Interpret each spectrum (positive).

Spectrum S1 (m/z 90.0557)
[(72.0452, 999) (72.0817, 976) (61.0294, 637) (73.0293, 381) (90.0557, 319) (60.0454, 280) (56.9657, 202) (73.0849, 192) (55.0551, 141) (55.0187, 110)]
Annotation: Fragments: 73.0293 C3H5O2+, 72.0452 C3H6NO+, 61.0294 C2H5O2+. C3H8NO2+; most likely C3H7NO2 as [M+H]+. No structure assigned. Estimated probability 0.72. It comes off at 0.8 min.
Ranked candidates for C3H7NO2 [M+H]+: Alanine, CC(N)C(=O)O 0.17 | 1-amino-1-hydroxypropan-2-one, CC(=O)C(N)O 0.06 | Lactamide, CC(O)C(N)=O 0.03 | something else 0.74

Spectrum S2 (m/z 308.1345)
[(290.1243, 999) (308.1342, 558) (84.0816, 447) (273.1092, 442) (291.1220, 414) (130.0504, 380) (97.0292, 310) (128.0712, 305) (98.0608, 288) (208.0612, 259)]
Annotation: Fragment formulas: 290.1243 C12H20NO7+, 130.0504 C5H8NO3+, 97.0292 C5H5O2+, 84.0816 C5H10N+. Ion formula probably C12H22NO8+. Estimated probability 0.82. It comes off at 0.8 min.

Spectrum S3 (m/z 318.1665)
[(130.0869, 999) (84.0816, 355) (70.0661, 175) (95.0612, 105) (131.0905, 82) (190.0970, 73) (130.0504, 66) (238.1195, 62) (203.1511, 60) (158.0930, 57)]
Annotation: Peaks explained: 130.0869 C6H12NO2+, 84.0816 C5H10N+, 70.0661 C4H8N+. Ion formula probably C13H24N3O6+. Estimated probability 0.65. It comes off at 0.8 min.

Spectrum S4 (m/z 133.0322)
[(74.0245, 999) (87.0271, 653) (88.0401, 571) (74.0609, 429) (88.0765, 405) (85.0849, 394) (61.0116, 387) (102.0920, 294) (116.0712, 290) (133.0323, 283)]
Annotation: Losses from the precursor: CH2O2 to 87.0271. It comes off at 0.8 min.

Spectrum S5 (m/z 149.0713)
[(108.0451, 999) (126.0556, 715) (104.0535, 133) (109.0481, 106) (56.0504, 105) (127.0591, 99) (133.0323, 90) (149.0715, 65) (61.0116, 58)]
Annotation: Assigned ions: 108.0451 C6H6NO+, 56.0504 C3H6N+. Ion formula probably C8H9N2O+. Estimated probability 0.81. It comes off at 0.8 min.

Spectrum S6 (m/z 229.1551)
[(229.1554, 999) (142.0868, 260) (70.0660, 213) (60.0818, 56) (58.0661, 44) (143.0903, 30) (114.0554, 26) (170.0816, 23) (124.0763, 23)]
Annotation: Main product ions: 142.0868 C7H12NO2+, 70.0660 C4H8N+, 60.0818 C3H10N+. [M]+ of C11H21N2O3, probably Tmap, CC(C(=O)N1CCCC1C(=O)[O-])[N+](C)(C)C. Likely class: Carboxylic acids and derivatives. Estimated probability 0.71. It comes off at 0.8 min.
Ranked candidates for C11H20N2O3 [M]+: Tmap, CC(C(=O)N1CCCC1C(=O)[O-])[N+](C)(C)C 0.71 | something else 0.29

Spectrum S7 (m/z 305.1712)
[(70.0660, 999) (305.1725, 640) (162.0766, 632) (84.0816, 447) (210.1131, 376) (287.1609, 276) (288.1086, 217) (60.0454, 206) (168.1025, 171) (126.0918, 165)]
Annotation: Fragment formulas: 210.1131 C11H16NO3+, 162.0766 C6H12NO4+, 84.0816 C5H10N+, 70.0660 C4H8N+. Ion formula probably C13H25N2O6+. Estimated probability 0.79. It comes off at 0.8 min.

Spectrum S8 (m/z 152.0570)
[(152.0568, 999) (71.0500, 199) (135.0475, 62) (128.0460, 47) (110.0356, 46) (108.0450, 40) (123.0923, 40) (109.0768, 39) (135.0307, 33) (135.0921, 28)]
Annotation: Peaks explained: 135.0307 C5H3N4O+, 110.0356 C4H4N3O+. Ion formula C5H6N5O+; adduct and structure open. It comes off at 0.8 min.

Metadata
Organism: Cyrtopodium glutiniferum
MS platform: Q Exactive Plus
Preparation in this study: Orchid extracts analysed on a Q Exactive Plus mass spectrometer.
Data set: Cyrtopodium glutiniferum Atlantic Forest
